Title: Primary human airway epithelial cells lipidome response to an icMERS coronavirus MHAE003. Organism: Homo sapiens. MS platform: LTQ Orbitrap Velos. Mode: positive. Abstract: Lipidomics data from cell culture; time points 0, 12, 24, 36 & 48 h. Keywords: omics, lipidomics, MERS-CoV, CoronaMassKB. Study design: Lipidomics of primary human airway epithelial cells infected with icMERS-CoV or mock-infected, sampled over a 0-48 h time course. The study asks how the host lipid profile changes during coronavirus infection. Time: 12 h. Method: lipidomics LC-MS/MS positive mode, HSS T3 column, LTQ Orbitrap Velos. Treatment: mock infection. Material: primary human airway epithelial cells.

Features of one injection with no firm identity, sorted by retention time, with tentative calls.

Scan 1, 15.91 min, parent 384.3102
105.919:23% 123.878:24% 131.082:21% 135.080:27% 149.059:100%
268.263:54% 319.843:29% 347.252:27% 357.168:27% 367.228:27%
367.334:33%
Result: Ion formula probably C22H42NO4+.

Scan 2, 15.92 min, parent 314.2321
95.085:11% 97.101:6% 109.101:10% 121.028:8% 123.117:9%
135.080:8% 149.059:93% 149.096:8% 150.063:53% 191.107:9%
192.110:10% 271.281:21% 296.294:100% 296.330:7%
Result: Low-mass fragments fit 123.117 C9H15+, 109.101 C8H13+, 97.101 C7H13+, 95.085 C7H11+. No confident formula. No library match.

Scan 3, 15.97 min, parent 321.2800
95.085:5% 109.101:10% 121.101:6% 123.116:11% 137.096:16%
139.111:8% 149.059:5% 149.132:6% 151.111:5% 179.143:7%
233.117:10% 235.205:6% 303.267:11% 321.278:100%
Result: C21H37O2+; most likely C21H36O2 as [M+H]+. No structure assigned. (p = 0.76).
Assigned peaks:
- 321.278 C21H37O2+ precursor
- 303.267 C21H35O+ loss of H2O
- 235.205 C16H27O+ loss of C5H10O
- 179.143 C12H19O+ loss of C9H18O
- 151.111 C10H15O+ loss of C11H22O
- 149.132 C11H17+ loss of C10H20O2
- 139.111 C9H15O+ loss of C12H22O
- 137.096 C9H13O+ loss of C12H24O
- 123.116 C9H15+ loss of C12H22O2
- 121.101 C9H13+
- 109.101 C8H13+
- 95.085 C7H11+

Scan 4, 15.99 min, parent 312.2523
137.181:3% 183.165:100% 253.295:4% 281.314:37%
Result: Ion formula probably C18H34NO3+. This scan alone may not settle the call. Some main peaks are unassigned, so the spectrum may be mixed.

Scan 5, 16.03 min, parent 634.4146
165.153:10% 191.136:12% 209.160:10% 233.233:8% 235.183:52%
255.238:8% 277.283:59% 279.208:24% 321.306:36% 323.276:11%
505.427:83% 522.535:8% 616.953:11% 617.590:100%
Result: The ion is C32H60NO11+. This scan alone may not settle the call. Some main peaks are unassigned, so the spectrum may be mixed.

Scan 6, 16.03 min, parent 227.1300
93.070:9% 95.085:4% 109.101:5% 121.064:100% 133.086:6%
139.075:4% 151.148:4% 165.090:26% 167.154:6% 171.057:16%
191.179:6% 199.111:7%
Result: Low-mass fragments fit 167.154 C10H19N2+, 93.070 C7H9+. No confident formula. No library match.

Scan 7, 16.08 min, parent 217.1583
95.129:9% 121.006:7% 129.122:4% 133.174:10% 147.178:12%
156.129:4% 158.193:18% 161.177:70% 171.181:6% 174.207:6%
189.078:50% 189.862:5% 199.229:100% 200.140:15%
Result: Ion formula probably C15H21O+. This scan alone may not settle the call. Some main peaks are unassigned, so the spectrum may be mixed.

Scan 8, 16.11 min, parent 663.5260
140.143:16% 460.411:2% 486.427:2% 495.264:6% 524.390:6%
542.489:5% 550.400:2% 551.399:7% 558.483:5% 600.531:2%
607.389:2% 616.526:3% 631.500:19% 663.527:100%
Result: Precursor loses CH4O to 631.500. Low-mass fragments fit 140.143 C9H18N+. No confident formula. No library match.

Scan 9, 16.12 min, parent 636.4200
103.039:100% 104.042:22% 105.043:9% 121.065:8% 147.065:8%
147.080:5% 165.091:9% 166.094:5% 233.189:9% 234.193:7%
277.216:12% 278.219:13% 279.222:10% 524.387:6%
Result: Ion formula probably C32H60NO11+. The selected precursor is its M+2 isotope peak. (p = 0.59)

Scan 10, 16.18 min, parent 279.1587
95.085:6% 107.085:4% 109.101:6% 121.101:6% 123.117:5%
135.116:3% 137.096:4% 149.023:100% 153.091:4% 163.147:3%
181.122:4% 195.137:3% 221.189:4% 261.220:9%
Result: C16H23O4+; most likely C16H22O4 as [M+H]+. No structure assigned. Likely class: Benzene and substituted derivatives. (p = 0.91).
Assigned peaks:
- 149.023 C8H5O3+ loss of C8H18O
- 137.096 C9H13O+ loss of C7H10O3
- 123.117 C9H15+ loss of C7H8O4
- 121.101 C9H13+ loss of C7H10O4
- 109.101 C8H13+ loss of C8H10O4
- 95.085 C7H11+ loss of C9H12O4
Ranked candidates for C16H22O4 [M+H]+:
- Dibutyl phthalate, CCCCOC(=O)c1ccccc1C(=O)OCCCC: 0.30
- Diisobutyl phthalate, CC(C)COC(=O)c1ccccc1C(=O)OCC(C)C: 0.07
- MEHP, CCCCC(CC)COC(=O)c1ccccc1C(=O)O: 0.05
- not listed: 0.58

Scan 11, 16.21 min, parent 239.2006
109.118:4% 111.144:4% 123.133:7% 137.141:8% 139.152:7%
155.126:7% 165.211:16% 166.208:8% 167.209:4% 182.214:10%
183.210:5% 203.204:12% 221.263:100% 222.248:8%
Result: Ion formula probably C15H27O2+. This scan alone may not settle the call. Some main peaks are unassigned, so the spectrum may be mixed.

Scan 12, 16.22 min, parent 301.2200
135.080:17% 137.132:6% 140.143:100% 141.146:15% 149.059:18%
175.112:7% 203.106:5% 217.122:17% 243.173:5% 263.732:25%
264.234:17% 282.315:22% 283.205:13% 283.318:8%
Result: Low-mass fragments fit 137.132 C10H17+. No confident formula. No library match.

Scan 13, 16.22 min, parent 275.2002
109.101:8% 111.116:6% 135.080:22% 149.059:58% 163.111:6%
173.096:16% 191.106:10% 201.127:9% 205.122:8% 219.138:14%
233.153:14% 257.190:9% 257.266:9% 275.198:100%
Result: C18H27O2+; most likely C18H26O2 as [M+H]+. No structure assigned. (p = 0.75).
Assigned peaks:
- 275.198 C18H27O2+ precursor
- 257.190 C18H25O+ loss of H2O
- 233.153 C15H21O2+ loss of C3H6
- 219.138 C14H19O2+ loss of C4H8
- 205.122 C13H17O2+ loss of C5H10
- 201.127 C14H17O+ loss of C4H10O
- 191.106 C12H15O2+ loss of C6H12
- 173.096 C12H13O+ loss of C6H14O
- 163.111 C11H15O+ loss of C7H12O
- 149.059 C9H9O2+ loss of C9H18
- 135.080 C9H11O+ loss of C9H16O
- 111.116 C8H15+ loss of C10H12O2
- 109.101 C8H13+ loss of C10H14O2

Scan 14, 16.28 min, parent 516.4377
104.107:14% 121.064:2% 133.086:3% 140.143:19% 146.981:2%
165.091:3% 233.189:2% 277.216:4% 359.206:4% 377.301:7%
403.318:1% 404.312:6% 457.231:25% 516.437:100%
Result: Low-mass fragments fit 140.143 C9H18N+, 104.107 C5H14NO+. No confident formula. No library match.

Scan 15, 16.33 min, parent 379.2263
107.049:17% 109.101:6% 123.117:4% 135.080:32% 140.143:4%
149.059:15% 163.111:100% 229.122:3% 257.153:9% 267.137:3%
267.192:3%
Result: Tentative formulas, best first: C25H31O3+ (score 0.58, explains 90%). If C25H31O3+: assigned ions: 257.153 C17H21O2+, 163.111 C11H15O+, 149.059 C9H9O2+, 135.080 C9H11O+, 123.117 C9H15+, 109.101 C8H13+, 107.049 C7H7O+. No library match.

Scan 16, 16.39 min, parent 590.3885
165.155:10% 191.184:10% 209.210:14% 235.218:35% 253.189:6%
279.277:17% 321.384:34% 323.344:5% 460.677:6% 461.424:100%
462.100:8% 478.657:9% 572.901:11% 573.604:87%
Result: The ion is C30H56NO10+. This scan alone may not settle the call. Some main peaks are unassigned, so the spectrum may be mixed.

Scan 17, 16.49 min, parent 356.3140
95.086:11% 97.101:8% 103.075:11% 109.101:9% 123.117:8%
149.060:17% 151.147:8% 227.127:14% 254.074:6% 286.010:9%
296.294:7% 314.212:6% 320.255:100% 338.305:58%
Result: C21H42NO3+; most likely C21H41NO3 as [M+H]+. No structure assigned.

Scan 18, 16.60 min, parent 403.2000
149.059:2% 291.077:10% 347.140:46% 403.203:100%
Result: Ion formula probably C23H32O4P+. (p = 0.67).
Assigned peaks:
- 403.203 C23H32O4P+ precursor
- 347.140 C19H24O4P+ loss of C4H8
- 291.077 C15H16O4P+ loss of C8H16
Ranked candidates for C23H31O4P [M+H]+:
- Cc1cc2c(c(C(C)(C)C)c1)OP(=O)(O)Oc1c(cc(C)cc1C(C)(C)C)C2: 0.46
- not listed: 0.54

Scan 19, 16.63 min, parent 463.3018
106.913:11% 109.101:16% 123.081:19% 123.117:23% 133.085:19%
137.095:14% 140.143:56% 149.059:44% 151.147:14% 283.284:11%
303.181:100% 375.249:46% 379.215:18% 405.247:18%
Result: Low-mass fragments fit 151.147 C11H19+, 140.143 C9H18N+, 123.117 C9H15+, 123.081 C8H11O+, 109.101 C8H13+. No confident formula. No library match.

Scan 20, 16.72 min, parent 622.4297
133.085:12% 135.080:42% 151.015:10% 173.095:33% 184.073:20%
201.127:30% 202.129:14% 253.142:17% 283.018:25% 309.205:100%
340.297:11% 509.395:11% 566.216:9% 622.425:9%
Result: C35H60NO8+; most likely C35H56O8 as [M+NH4]+. No structure assigned. Likely class: Benzene and substituted derivatives. (p = 0.88).
Assigned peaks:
- 622.425 C35H60NO8+ precursor
- 509.395 C34H53O3+ loss of CH7NO5
- 309.205 C18H29O4+
- 253.142 C14H21O4+
- 201.127 C14H17O+
- 184.073 C9H12O4+•
- 173.095 C12H13O+
- 135.080 C9H11O+

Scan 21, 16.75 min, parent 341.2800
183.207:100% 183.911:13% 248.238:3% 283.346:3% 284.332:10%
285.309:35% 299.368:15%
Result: Ion formula probably C19H37N2O3+. This scan alone may not settle the call. Some main peaks are unassigned, so the spectrum may be mixed.

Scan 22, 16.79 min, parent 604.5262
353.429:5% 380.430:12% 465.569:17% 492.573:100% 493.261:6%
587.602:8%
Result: Likely inorganic or metal-containing ion. (p = 0.80)

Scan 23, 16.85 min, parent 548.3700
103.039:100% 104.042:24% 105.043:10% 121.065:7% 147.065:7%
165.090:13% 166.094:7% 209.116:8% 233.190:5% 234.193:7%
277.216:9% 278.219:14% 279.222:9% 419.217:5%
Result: Ion formula probably C28H55NO7P+. This scan alone may not settle the call. (p = 0.64).
Assigned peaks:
- 419.217 C20H36O7P+ loss of C8H19N
- 277.216 C18H29O2+
- 233.190 C16H25O+
- 209.116 C12H17O3+
- 165.090 C10H13O2+
- 147.065 C6H11O4+
- 121.065 C8H9O+
- 103.039 C4H7O3+

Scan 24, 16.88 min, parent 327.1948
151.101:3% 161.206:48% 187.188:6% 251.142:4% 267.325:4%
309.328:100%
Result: The ion is C21H27O3+. This scan alone may not settle the call. Some main peaks are unassigned, so the spectrum may be mixed.

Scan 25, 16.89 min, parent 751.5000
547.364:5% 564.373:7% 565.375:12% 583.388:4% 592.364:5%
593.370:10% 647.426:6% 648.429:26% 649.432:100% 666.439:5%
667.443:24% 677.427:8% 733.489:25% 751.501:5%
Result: Precursor loses H2O to 733.489. Tentative formulas, best first: C41H72N2O8P+ (score 0.48, explains 97%); C48H67N2O5+ (score 0.09, explains 96%). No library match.

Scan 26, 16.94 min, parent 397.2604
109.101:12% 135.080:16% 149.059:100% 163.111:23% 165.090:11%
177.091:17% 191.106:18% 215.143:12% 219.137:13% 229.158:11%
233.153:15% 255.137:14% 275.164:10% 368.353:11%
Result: Low-mass fragments fit 109.101 C8H13+. No confident formula. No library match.

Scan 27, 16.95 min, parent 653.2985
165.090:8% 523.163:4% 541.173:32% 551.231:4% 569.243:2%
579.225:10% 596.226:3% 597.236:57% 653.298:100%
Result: Precursor loses C4H8 to 597.236. Tentative formulas, best first: C40H42N2NaO5+ (score 0.32, explains 100%); C42H41N2O5+ (score 0.11, explains 100%). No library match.

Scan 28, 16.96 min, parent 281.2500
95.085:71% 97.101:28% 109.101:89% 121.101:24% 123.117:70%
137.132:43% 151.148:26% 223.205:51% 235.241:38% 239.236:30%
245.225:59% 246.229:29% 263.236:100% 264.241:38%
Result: No confident formula. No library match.

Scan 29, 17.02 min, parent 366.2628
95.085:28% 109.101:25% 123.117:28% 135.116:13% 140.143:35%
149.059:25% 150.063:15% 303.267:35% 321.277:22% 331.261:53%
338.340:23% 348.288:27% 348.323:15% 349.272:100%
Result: Ion formula probably C21H36NO4+. This scan alone may not settle the call.
